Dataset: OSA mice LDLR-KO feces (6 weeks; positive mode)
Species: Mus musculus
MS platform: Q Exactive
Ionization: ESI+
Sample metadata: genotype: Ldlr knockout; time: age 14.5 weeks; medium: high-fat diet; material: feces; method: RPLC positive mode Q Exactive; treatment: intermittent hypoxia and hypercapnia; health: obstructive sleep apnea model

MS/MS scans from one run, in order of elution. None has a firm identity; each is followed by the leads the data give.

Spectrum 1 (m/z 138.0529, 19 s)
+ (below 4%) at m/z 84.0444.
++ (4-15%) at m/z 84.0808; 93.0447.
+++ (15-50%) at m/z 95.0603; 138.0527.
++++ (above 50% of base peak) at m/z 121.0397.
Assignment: Not annotated.

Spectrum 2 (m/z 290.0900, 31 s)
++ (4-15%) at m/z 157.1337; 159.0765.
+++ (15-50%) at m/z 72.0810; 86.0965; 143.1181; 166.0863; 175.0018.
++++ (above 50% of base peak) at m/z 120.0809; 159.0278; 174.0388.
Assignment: Small ions: 120.0809 C8H10N+, 86.0965 C5H12N+, 72.0810 C4H10N+.

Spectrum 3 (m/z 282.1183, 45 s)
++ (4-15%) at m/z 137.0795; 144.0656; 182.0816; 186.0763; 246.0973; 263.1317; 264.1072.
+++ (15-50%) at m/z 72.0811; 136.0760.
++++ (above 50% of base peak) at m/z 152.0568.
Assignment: Ion formula probably C11H16N5O4+. A better scan would help confirm this.
Assigned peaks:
- 264.1072 C11H14N5O3+ (loss of H2O)
- 246.0973 C11H12N5O2+ (loss of 2 H2O)
- 182.0816 C9H12NO3+
- 152.0568 C5H6N5O+
- 144.0656 C6H10NO3+
- 136.0760 C8H10NO+
- 72.0811 C4H10N+
